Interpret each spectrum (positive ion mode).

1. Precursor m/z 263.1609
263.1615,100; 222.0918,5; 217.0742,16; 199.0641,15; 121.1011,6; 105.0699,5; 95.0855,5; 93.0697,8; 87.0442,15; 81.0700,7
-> The ion is C14H24NaO3+. Another ion of the same compound would help confirm this. Eluted at 3.5 min.
Assigned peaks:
263.1615 = C14H24NaO3+ (precursor)
121.1011 = C9H13+
105.0699 = C8H9+
95.0855 = C7H11+
93.0697 = C7H9+
87.0442 = C4H7O2+
81.0700 = C6H9+

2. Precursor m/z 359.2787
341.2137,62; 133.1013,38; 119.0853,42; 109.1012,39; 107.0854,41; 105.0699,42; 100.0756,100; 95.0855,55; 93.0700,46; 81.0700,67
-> C20H39O5+; most likely C20H38O5 as [M+H]+. No structure assigned. Eluted at 3.3 min.
Assigned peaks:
133.1013 = C10H13+
119.0853 = C9H11+
109.1012 = C8H13+
107.0854 = C8H11+
105.0699 = C8H9+
95.0855 = C7H11+
93.0700 = C7H9+
81.0700 = C6H9+

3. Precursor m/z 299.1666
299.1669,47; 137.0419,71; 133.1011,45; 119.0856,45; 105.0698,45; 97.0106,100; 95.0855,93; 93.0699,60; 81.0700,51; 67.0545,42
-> Best ion formula, uncertain: C16H27O3S+. Eluted at 3.4 min.
Assigned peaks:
299.1669 = C16H27O3S+ (precursor)
137.0419 = C8H9S+
133.1011 = C10H13+
119.0856 = C9H11+
105.0698 = C8H9+
97.0106 = C5H5S+
95.0855 = C7H11+
93.0699 = C7H9+
81.0700 = C6H9+
67.0545 = C5H7+

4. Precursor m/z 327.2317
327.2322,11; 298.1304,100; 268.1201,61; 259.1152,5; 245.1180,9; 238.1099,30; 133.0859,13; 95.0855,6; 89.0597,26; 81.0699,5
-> Best ion formula, uncertain: C22H31O2+. Some main peaks are unassigned, so the spectrum may be mixed. Eluted at 3.3 min.

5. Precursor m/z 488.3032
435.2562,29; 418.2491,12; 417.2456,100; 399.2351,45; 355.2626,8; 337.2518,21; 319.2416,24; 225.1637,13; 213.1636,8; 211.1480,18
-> C25H46NO6S+; most likely C25H42O6S as [M+NH4]+. No structure assigned. Eluted at 3.0 min.
Chance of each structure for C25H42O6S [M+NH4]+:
CC(CCC(=O)O)C1CCC2C3C(O)CC4CC(S(C)(=O)=O)CCC4(C)C3CC(O)C12C (in silico): 9%
CC(CCC(=O)S(C)(=O)=O)C1CCC2C3C(O)CC4CC(O)CCC4(C)C3CC(O)C12C (in silico): 4%
CC(CCC(=O)O)C1CCC2C3C(O)CC4CC(O)CC(S(C)(=O)=O)C4(C)C3CCC12C: 3%
none of these: 84%
Assigned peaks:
435.2562 = C25H39O4S+
417.2456 = C25H37O3S+
399.2351 = C25H35O2S+
355.2626 = C24H35O2+
337.2518 = C24H33O+
319.2416 = C24H31+
225.1637 = C17H21+
213.1636 = C16H21+
211.1480 = C16H19+

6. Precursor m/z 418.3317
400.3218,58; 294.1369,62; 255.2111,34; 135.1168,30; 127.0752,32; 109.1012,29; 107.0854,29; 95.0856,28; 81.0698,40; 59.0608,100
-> The ion is C26H44NO3+. This scan alone may not settle the call. Eluted at 3.4 min.
Assigned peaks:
400.3218 = C26H42NO2+
255.2111 = C19H27+
135.1168 = C10H15+
127.0752 = C7H11O2+
109.1012 = C8H13+
107.0854 = C8H11+
95.0856 = C7H11+
81.0698 = C6H9+

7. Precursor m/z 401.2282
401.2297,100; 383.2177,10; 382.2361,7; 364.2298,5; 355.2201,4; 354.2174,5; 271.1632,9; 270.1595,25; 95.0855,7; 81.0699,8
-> Neutral losses: H2O to 383.2177. By mass alone: 95.0855 C7H11+, 81.0699 C6H9+. Eluted at 3.4 min.

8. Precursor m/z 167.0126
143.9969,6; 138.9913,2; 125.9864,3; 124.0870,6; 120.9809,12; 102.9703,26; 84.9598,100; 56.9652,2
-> Reads as inorganic or metal-containing ion. Eluted at 3.8 min.

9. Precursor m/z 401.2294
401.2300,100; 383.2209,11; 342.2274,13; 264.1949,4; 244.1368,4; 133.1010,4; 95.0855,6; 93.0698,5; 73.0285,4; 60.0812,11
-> Best ion formula, uncertain: C22H34NaO5+. Eluted at 3.2 min.
Assigned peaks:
401.2300 = C22H34NaO5+ (precursor)
383.2209 = C22H32NaO4+
133.1010 = C10H13+
95.0855 = C7H11+
93.0698 = C7H9+
73.0285 = C3H5O2+

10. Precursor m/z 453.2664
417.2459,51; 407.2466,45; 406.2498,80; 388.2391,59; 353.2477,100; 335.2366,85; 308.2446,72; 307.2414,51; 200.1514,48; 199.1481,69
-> Best ion formula, uncertain: C25H41O5S+. Eluted at 3.1 min.
Assigned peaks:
417.2459 = C25H37O3S+
353.2477 = C24H33O2+
335.2366 = C24H31O+
307.2414 = C23H31+
199.1481 = C15H19+

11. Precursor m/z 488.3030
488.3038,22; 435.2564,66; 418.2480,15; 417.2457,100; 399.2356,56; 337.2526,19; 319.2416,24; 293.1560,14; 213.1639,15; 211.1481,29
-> C25H46NO6S+; most likely C25H42O6S as [M+NH4]+. No structure assigned. Eluted at 3.5 min.
Chance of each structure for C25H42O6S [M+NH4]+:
CC(CCC(=O)O)C1CCC2C3C(O)CC4CC(S(C)(=O)=O)CCC4(C)C3CC(O)C12C (in silico): 9%
CC(CCC(=O)S(C)(=O)=O)C1CCC2C3C(O)CC4CC(O)CCC4(C)C3CC(O)C12C (in silico): 4%
CC(CCC(=O)O)C1CCC2C3C(O)CC4CC(O)CC(S(C)(=O)=O)C4(C)C3CCC12C: 3%
none of these: 84%
Assigned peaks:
488.3038 = C25H46NO6S+ (precursor)
435.2564 = C25H39O4S+
417.2457 = C25H37O3S+
399.2356 = C25H35O2S+
337.2526 = C24H33O+
319.2416 = C24H31+
213.1639 = C16H21+
211.1481 = C16H19+

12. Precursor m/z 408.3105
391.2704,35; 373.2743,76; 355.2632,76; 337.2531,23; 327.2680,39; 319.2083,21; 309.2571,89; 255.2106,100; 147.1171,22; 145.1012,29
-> The ion is C24H42NO4+. Eluted at 3.8 min.
Assigned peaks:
373.2743 = C24H37O3+
355.2632 = C24H35O2+
337.2531 = C24H33O+
327.2680 = C23H35O+
309.2571 = C23H33+
147.1171 = C11H15+
145.1012 = C11H13+

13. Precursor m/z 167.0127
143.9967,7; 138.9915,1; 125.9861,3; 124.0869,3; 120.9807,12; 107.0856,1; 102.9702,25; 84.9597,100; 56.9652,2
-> Reads as inorganic or metal-containing ion. Eluted at 3.3 min.

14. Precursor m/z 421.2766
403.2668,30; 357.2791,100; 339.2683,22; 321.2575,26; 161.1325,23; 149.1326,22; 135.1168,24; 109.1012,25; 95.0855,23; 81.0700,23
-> Formula candidates: C25H41O3S+ 0.73. If C25H41O3S+: assigned ions: 403.2668 C25H39O2S+, 357.2791 C24H37O2+, 339.2683 C24H35O+, 321.2575 C24H33+, 161.1325 C12H17+, 149.1326 C11H17+, 135.1168 C10H15+, 109.1012 C8H13+, 95.0855 C7H11+, 81.0700 C6H9+. Neutral losses: H2O to 403.2668. Eluted at 3.8 min.

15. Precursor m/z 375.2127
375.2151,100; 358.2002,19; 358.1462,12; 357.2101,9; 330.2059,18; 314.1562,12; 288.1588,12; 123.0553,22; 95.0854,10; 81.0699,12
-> C20H32NaO5+; most likely C20H32O5 as [M+Na]+. No structure assigned. Class: Fatty Acyls. This scan alone may not settle the call. Eluted at 3.3 min.
Chance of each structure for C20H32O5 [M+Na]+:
15-keto Prostaglandin E1, CCCCCC(=O)C=CC1C(O)CC(=O)C1CCCCCCC(=O)O: 28%
PGI2, CCCCCC(O)C=CC1C(O)CC2OC(=CCCCC(=O)O)CC21: 14%
Prostaglandin H2, CCCCCC(O)C=CC1C2CC(OO2)C1CC=CCCCC(=O)O: 6%
none of these: 52%
Assigned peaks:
375.2151 = C20H32NaO5+ (precursor)
95.0854 = C7H11+
81.0699 = C6H9+

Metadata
Source given for the study: environmental samples
Instrument: Q Exactive
Preparation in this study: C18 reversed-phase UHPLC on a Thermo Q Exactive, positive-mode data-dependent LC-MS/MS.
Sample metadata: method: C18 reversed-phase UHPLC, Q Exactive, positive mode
Data set: EMP 500 Metabolomics
Accession: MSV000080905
